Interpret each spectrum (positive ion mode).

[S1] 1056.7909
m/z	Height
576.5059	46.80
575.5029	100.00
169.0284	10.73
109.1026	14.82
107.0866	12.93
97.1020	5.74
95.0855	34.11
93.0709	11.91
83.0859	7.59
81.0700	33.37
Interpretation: By mass alone: 97.1020 C7H13+, 95.0855 C7H11+, 83.0859 C6H11+, 81.0700 C6H9+. Retention time: 395 s.

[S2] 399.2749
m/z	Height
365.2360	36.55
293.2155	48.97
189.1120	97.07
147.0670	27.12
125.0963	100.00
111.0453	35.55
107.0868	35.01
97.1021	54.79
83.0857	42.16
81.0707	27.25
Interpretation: Best ion formula, uncertain: C22H39O6+. This ion alone may not settle the call. (p = 0.55). Retention time: 259 s.
Peaks: 81.0707 = C6H9+ | 83.0857 = C6H11+ | 97.1021 = C7H13+ | 125.0963 = C8H13O+ | 189.1120 = C9H17O4+

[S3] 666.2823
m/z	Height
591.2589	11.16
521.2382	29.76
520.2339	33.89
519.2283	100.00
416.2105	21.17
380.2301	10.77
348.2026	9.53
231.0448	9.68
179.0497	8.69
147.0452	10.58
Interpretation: Unknown. Retention time: 268 s.

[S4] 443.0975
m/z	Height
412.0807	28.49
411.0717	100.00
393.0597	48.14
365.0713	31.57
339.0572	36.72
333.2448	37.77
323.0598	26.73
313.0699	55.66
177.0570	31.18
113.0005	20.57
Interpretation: Losses from the precursor: CH4O to 411.0717. Ranked ion formulas (unconfirmed): C20H19ClF3N2O4+, score 0.23; C19H19F3N2O5P+, score 0.18. Retention time: 251 s.

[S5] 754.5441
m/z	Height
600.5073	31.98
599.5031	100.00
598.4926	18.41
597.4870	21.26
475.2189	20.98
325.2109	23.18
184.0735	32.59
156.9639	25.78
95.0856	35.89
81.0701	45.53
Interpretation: By mass alone: 95.0856 C7H11+, 81.0701 C6H9+. Ranked ion formulas (unconfirmed): C40H77NNaO10+, score 0.19. Retention time: 411 s.

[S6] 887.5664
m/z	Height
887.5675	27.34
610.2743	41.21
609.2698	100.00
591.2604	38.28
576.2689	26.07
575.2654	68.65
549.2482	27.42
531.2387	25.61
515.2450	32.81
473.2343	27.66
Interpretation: Best ion formula, uncertain: C55H75N4O6+. (p = 0.56). Retention time: 358 s.
Peaks: 531.2387 = C33H31N4O3+ | 549.2482 = C33H33N4O4+ | 575.2654 = C35H35N4O4+ | 591.2604 = C35H35N4O5+ | 609.2698 = C35H37N4O6+ | 887.5675 = C55H75N4O6+ (precursor)

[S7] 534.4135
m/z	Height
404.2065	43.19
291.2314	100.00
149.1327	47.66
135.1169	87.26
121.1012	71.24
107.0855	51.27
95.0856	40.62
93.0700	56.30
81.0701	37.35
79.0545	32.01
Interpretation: Best ion formula, uncertain: C32H56NO5+. Retention time: 353 s.
Peaks: 79.0545 = C6H7+ | 81.0701 = C6H9+ | 93.0700 = C7H9+ | 95.0856 = C7H11+ | 107.0855 = C8H11+ | 121.1012 = C9H13+ | 135.1169 = C10H15+ | 149.1327 = C11H17+ | 291.2314 = C19H31O2+

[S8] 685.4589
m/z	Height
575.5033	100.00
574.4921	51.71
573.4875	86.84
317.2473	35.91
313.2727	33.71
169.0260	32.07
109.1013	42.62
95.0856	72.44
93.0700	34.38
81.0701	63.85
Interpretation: By mass alone: 109.1013 C8H13+, 95.0856 C7H11+, 93.0700 C7H9+, 81.0701 C6H9+. Retention time: 349 s.

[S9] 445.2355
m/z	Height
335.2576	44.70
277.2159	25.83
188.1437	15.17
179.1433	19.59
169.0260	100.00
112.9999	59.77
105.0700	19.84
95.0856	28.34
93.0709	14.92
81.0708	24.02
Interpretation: By mass alone: 105.0700 C8H9+, 95.0856 C7H11+, 93.0709 C7H9+, 81.0708 C6H9+. Retention time: 274 s.

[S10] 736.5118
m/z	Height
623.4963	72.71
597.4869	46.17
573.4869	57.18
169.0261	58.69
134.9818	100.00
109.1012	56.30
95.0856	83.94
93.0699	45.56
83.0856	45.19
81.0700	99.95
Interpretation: By mass alone: 109.1012 C8H13+, 95.0856 C7H11+, 93.0699 C7H9+, 83.0856 C6H11+, 81.0700 C6H9+. Retention time: 347 s.

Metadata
Source: Zea mays with Bacillus subtilis
Instrument: Q-Exactive
Preparation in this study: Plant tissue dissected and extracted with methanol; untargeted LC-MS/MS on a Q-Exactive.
Treatment: Bacillus subtilis inoculation
Extract: methanol
Material: corn plant tissue
Study: Corn-Bacillus Interaction V
Tags: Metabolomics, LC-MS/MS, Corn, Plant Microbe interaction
